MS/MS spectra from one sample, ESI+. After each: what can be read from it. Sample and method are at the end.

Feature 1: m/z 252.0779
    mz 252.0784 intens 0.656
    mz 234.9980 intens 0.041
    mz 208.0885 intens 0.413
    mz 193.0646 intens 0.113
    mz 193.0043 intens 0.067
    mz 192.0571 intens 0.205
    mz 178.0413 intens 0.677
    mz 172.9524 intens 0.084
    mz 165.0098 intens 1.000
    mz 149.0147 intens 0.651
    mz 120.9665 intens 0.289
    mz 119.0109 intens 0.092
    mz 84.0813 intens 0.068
Tentatively Ergothioneine, C[N+](C)(C)C(Cc1cnc([S-])[nH]1)C(=O)O (C9H15N3O2S, [M+Na]+). RT = 18 s.
Ranked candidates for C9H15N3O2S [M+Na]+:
Ergothioneine, C[N+](C)(C)C(Cc1cnc([S-])[nH]1)C(=O)O 0.50
something else 0.50
Peak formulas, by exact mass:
252.0784: C9H15N3NaO2S+ (precursor)
208.0885: C8H15N3NaS+ loss of CO2
193.0043: C6H6N2NaO2S+ loss of C3H9N
192.0571: C7H11N3NaS+ loss of C2H4O2
178.0413: C6H9N3NaS+ loss of C3H6O2
165.0098: C5H6N2NaOS+ loss of C4H9NO
149.0147: C5H6N2NaS+
119.0109: C5H4NaO2+
84.0813: C5H10N+

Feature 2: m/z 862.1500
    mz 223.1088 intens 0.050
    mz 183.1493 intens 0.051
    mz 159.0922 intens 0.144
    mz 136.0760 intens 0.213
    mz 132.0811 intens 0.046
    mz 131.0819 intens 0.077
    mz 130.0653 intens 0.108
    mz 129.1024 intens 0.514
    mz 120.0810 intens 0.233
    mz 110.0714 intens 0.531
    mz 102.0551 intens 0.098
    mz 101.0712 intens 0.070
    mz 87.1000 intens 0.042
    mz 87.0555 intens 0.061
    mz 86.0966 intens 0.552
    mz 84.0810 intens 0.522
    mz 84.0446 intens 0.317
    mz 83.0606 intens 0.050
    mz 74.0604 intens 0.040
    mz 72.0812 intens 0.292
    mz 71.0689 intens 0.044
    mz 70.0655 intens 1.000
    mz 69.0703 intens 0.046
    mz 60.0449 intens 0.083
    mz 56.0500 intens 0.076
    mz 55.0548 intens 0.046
Small ions: 159.0922 C10H11N2+, 136.0760 C8H10NO+, 131.0819 C5H11N2O2+, 130.0653 C9H8N+, 120.0810 C8H10N+, 110.0714 C5H8N3+, 102.0551 C4H8NO2+, 101.0712 C4H9N2O+, 87.0555 C3H7N2O+, 86.0966 C5H12N+, 84.0810 C5H10N+, 84.0446 C4H6NO+, 72.0812 C4H10N+, 70.0655 C4H8N+, 60.0449 C2H6NO+, 56.0500 C3H6N+. RT = 277 s

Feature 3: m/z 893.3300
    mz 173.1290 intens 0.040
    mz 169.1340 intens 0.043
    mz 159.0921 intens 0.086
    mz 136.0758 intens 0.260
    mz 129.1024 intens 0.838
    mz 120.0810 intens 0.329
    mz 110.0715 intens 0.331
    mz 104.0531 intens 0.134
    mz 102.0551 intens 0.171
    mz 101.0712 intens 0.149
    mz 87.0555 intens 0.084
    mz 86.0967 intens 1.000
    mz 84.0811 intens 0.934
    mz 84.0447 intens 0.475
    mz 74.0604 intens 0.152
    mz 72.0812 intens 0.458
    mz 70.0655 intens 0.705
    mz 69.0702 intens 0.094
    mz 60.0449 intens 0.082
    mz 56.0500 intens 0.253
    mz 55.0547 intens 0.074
Small ions: 159.0921 C10H11N2+, 120.0810 C8H10N+, 110.0715 C5H8N3+, 102.0551 C4H8NO2+, 101.0712 C4H9N2O+, 87.0555 C3H7N2O+, 86.0967 C5H12N+, 84.0811 C5H10N+, 84.0447 C4H6NO+, 74.0604 C3H8NO+, 72.0812 C4H10N+, 70.0655 C4H8N+, 69.0702 C5H9+, 60.0449 C2H6NO+, 56.0500 C3H6N+, 55.0547 C4H7+. RT = 278 s

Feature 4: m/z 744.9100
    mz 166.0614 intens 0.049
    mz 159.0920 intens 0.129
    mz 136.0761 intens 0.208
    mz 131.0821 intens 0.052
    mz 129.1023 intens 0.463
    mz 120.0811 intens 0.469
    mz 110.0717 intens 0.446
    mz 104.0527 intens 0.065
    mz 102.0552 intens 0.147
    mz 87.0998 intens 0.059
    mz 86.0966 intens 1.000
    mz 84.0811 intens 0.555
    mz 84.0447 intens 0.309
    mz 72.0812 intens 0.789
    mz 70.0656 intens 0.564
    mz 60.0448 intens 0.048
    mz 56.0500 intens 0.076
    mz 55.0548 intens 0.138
Small ions: 159.0920 C10H11N2+, 136.0761 C8H10NO+, 131.0821 C5H11N2O2+, 120.0811 C8H10N+, 102.0552 C4H8NO2+, 86.0966 C5H12N+, 84.0811 C5H10N+, 84.0447 C4H6NO+, 72.0812 C4H10N+, 70.0656 C4H8N+, 56.0500 C3H6N+, 55.0548 C4H7+. RT = 301 s

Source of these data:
Sample origin: Mus musculus
Mass spectrometer: Q Exactive
Method: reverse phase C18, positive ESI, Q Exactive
Extract: methanol-water (1:1)
Dataset: ABX 3D Mouse Plates 1-16
MassIVE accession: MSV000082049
